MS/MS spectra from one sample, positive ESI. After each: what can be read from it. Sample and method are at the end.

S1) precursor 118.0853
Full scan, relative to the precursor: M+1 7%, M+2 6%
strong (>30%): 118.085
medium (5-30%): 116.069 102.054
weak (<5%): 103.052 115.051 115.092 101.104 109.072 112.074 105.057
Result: The ion is C5H12NO2+. This scan alone may not settle the call. RT = 523 s Collision energy 7.

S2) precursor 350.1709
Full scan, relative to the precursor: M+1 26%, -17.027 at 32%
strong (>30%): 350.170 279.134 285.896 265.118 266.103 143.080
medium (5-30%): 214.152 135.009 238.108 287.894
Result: By mass alone: 143.080 C6H11N2O2+. RT = 526 s Collision energy 26.

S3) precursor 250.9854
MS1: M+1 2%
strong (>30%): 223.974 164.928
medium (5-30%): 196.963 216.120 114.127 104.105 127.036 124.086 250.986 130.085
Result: Neutral losses: HCN to 223.974. RT = 527 s Collision energy 18.

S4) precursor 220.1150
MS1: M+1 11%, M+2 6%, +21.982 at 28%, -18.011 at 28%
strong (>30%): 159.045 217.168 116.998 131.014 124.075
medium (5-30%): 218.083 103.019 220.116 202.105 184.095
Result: Tentative composition C9H18NO5+. This scan alone may not settle the call. Much of the strong signal is not assigned to this ion. RT = 529 s Collision energy 15.

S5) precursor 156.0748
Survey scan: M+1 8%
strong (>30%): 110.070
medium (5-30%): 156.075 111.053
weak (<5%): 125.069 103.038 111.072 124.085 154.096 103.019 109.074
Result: [M+H]+ of C6H9N3O2, probably histidine, NC(Cc1c[nH]cn1)C(=O)O. Class: Carboxylic acids and derivatives. This scan alone may not settle the call. Confidence 0.86. RT = 531 s Collision energy 10.
Peaks:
156.075 C6H10N3O2+ precursor
110.070 C5H8N3+ histidine immonium
Possible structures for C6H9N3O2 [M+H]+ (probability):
histidine, NC(Cc1c[nH]cn1)C(=O)O 86%
other 14%

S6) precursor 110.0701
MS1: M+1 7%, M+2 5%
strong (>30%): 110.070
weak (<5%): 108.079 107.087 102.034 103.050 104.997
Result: Tentative composition C5H8N3+. RT = 531 s Collision energy 6.

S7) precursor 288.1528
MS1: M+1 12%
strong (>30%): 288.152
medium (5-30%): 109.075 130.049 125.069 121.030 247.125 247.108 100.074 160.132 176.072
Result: By mass alone: 130.049 C5H8NO3+, 109.075 C6H9N2+. RT = 535 s Collision energy 21.

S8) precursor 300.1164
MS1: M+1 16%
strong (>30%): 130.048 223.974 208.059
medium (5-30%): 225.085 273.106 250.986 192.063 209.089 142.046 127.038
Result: Neutral losses: HCN to 273.106, C2H5NO2 to 225.085. By mass alone: 130.048 C5H8NO3+. RT = 535 s Collision energy 22.

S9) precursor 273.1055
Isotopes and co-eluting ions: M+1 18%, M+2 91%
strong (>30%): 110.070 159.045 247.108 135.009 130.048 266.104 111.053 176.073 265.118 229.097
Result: Neutral losses: C6H10O5 to 111.053. By mass alone: 111.053 C5H7N2O+, 110.070 C5H8N3+. Commonly read as 110.070 (histidine immonium), though other structures fit. RT = 536 s Collision energy 19.

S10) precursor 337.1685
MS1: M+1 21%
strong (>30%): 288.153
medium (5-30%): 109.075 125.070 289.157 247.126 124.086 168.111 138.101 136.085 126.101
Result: By mass alone: 168.111 C8H14N3O+, 136.085 C7H10N3+, 126.101 C6H12N3+, 124.086 C6H10N3+, 109.075 C6H9N2+. RT = 536 s Collision energy 25.

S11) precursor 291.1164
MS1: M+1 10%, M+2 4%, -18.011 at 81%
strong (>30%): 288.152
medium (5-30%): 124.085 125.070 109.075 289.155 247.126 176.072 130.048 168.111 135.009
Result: Neutral losses: CO2 to 247.126. By mass alone: 168.111 C8H14N3O+, 130.048 C5H8NO3+, 124.085 C6H10N3+, 109.075 C6H9N2+. RT = 539 s Collision energy 21.

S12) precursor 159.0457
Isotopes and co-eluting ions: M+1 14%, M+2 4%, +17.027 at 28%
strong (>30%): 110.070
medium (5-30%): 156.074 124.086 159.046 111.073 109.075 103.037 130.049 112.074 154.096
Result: By mass alone: 110.070 C5H8N3+. Commonly read as 110.070 (histidine immonium), though other structures fit. RT = 540 s Collision energy 10.

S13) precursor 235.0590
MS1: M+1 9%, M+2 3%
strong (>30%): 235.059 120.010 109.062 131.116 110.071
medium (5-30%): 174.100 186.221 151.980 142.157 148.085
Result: No annotation. RT = 542 s Collision energy 16.

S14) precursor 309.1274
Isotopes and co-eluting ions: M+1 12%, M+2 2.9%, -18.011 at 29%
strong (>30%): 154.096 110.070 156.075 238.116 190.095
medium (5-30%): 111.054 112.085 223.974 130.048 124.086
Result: Tentative composition C11H21N2O8+. This spectrum alone may not be enough to confirm it. RT = 542 s Collision energy 22.

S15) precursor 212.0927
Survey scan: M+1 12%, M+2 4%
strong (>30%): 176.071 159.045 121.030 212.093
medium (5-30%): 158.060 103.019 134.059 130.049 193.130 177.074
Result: Neutral losses: 2 H2O to 176.071, C3H9NO2 to 121.030. By mass alone: 130.049 C5H8NO3+. RT = 542 s Collision energy 14.5.

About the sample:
Sample origin: Homo sapiens
Mass spectrometer: Agilent 6550 QTOF
Material: follicular fluid
Clinical group: unexplained infertility
Method: HILIC positive mode
Sample metadata: fertility status: UI; sample source: Follicular fluid
Study: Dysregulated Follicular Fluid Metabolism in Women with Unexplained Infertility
